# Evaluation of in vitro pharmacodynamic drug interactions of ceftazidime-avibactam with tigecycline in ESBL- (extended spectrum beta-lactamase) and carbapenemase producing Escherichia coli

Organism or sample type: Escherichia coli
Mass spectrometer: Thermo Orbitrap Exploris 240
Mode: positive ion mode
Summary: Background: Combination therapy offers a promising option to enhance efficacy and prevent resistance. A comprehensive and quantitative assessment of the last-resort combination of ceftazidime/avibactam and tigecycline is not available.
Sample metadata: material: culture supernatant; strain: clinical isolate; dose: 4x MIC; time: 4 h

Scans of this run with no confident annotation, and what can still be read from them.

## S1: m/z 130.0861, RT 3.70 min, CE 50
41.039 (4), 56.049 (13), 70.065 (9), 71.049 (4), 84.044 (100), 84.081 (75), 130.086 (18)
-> [M+H]+ of C6H11NO2; best candidate, uncertain: Pipecolic acid, O=C(O)C1CCCCN1. Class: Carboxylic acids and derivatives. (p = 0.69) The spectrum may be mixed.
Peak formulas, by exact mass: m/z 56.049 C3H6N+ (C3H6O2 lost) | m/z 70.065 C4H8N+ (C2H4O2 lost) | m/z 84.044 C4H6NO+ (C2H6O lost) | m/z 84.081 C5H10N+ (CH2O2 lost) | m/z 130.086 precursor
Candidates for C6H11NO2 [M+H]+, with the chance of each: Pipecolic acid, O=C(O)C1CCCCN1, p=0.69 | something else, p=0.31

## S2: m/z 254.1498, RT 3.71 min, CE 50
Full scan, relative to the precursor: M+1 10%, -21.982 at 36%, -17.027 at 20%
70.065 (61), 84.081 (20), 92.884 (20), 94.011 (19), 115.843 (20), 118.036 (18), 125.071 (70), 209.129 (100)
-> Ion formula probably C12H20N3O3+. (p = 0.54).
Peak formulas, by exact mass: m/z 70.065 C4H8N+ (C8H12N2O3 lost) | m/z 84.081 C5H10N+ (C7H10N2O3 lost) | m/z 125.071 C6H9N2O+ (C6H11NO2 lost) | m/z 209.129 C11H17N2O2+ (CH3NO lost)

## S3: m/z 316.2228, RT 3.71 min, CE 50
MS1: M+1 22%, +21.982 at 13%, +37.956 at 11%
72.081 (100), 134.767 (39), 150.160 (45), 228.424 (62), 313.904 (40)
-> Ion formula C15H30N3O4+; adduct and structure open. This scan alone may not settle the call. Some main peaks are unassigned, so the spectrum may be mixed.

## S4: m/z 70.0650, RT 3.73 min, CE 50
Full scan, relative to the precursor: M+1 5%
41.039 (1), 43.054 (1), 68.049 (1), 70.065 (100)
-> Ion formula C4H8N+; adduct and structure open. (p = 0.99).
Peak formulas, by exact mass: m/z 41.039 C3H5+ (CH3N lost) | m/z 43.054 C3H7+ (HCN lost) | m/z 70.065 precursor

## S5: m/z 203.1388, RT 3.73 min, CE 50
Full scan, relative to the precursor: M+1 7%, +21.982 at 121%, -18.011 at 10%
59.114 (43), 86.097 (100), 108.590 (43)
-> Ion formula probably C9H19N2O3+. This scan alone may not settle the call. (p = 0.89).
Peak formulas, by exact mass: m/z 86.097 C5H12N+ (C4H7NO3 lost)
Candidates for C9H18N2O3 [M+H]+, with the chance of each: Leu-ala, CC(C)CC(N)C(=O)NC(C)C(=O)O, p=0.15 | something else, p=0.85

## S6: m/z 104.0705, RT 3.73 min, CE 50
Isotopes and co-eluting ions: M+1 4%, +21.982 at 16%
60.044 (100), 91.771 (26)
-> Ion formula C4H10NO2+; adduct and structure open. Another ion of the same compound would help confirm this. (p = 0.97).
Peak formulas, by exact mass: m/z 60.044 C2H6NO+ (C2H4O lost)

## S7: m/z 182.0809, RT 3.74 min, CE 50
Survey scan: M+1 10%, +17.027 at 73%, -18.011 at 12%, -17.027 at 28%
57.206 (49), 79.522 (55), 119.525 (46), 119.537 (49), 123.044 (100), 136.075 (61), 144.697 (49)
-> Ion formula C9H12NO3+; adduct and structure open. This scan alone may not settle the call. Some main peaks are unassigned, so the spectrum may be mixed.

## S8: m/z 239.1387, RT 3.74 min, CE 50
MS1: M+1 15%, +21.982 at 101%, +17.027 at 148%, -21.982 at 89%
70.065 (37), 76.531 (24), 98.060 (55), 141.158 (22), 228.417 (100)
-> Ion formula C12H19N2O3+; adduct and structure open. Some main peaks are unassigned, so the spectrum may be mixed.

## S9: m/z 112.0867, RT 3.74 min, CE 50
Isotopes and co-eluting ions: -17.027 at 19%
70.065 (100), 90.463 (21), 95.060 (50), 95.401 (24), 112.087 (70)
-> Likely formula C5H9N3 ([M+H]+, ion C5H10N3+). (p = 0.95).
Peak formulas, by exact mass: m/z 70.065 C4H8N+ (CH2N2 lost) | m/z 95.060 C5H7N2+ (NH3 lost) | m/z 112.087 precursor
Candidates for C5H9N3 [M+H]+, with the chance of each: 2,5-dihydropyrrole-1-carboximidamide, N=C(N)N1CC=CC1, p=0.10 | Histamine, NCCc1c[nH]cn1, p=0.06 | 6-methyl-4,5-dihydropyrimidin-2-amine, CC1=NC(N)=NCC1, p=0.04 | something else, p=0.80

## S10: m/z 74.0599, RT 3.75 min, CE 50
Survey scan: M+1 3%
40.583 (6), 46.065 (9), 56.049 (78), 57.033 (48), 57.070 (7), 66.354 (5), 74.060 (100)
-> Likely formula C3H7NO ([M+H]+, ion C3H8NO+). (p = 0.89).
Peak formulas, by exact mass: m/z 46.065 C2H8N+ (CO lost) | m/z 56.049 C3H6N+ (H2O lost) | m/z 57.033 C3H5O+ (NH3 lost) | m/z 74.060 precursor
Candidates for C3H7NO [M+H]+, with the chance of each: Aminoacetone, CC(=O)CN, p=0.39 | Propanamide, CCC(N)=O, p=0.09 | 2-aminoprop-2-en-1-ol, C=C(N)CO, p=0.03 | something else, p=0.49

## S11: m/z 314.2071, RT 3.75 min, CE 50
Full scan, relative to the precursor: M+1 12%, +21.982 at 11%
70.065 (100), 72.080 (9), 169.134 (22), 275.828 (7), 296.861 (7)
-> Tentatively Pro-Val-Val, CC(C)C(NC(=O)C(NC(=O)C1CCCN1)C(C)C)C(=O)O or a related isomer (C15H27N3O4, [M+H]+). (p = 0.54).
Peak formulas, by exact mass: m/z 70.065 C4H8N+ | m/z 72.080 C4H10N+ | m/z 169.134 C9H17N2O+ (C6H11NO3 lost)
Candidates for C15H27N3O4 [M+H]+, with the chance of each: Pro-Val-Val, CC(C)C(NC(=O)C(NC(=O)C1CCCN1)C(C)C)C(=O)O, p=0.54 | something else, p=0.46

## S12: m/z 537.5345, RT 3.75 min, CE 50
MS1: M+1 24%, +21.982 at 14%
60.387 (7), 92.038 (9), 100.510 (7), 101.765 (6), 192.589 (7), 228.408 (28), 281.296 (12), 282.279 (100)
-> Ion formula C34H69N2O2+; adduct and structure open. Class: Fatty Acyls. (p = 0.91).
Peak formulas, by exact mass: m/z 281.296 C18H37N2+ | m/z 282.279 C18H36NO+

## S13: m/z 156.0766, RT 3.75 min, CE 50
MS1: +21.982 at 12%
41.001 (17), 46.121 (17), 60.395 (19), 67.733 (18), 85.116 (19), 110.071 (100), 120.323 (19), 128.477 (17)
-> Likely formula C6H9N3O2 ([M+H]+, ion C6H10N3O2+). Some main peaks are unassigned, so the spectrum may be mixed.

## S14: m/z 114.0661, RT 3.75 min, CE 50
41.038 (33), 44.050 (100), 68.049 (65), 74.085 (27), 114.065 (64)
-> Likely formula C4H7N3O ([M+H]+, ion C4H8N3O+). (p = 0.90) The spectrum may be mixed.
Peak formulas, by exact mass: m/z 41.038 C3H5+ (CH3N3O lost) | m/z 44.050 C2H6N+ (C2H2N2O lost) | m/z 114.065 precursor

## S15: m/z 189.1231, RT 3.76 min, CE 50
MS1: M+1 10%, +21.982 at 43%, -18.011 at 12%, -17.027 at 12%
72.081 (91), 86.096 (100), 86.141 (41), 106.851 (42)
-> Ion formula C8H17N2O3+; adduct and structure open. Class: Carboxylic acids and derivatives. (p = 0.99).
Peak formulas, by exact mass: m/z 72.081 C4H10N+ (C4H7NO3 lost) | m/z 86.096 C5H12N+ (C3H5NO3 lost)

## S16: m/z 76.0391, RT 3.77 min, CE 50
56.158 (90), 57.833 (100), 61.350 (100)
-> Ion formula probably C2H6NO2+. This scan alone may not settle the call. Some main peaks are unassigned, so the spectrum may be mixed.
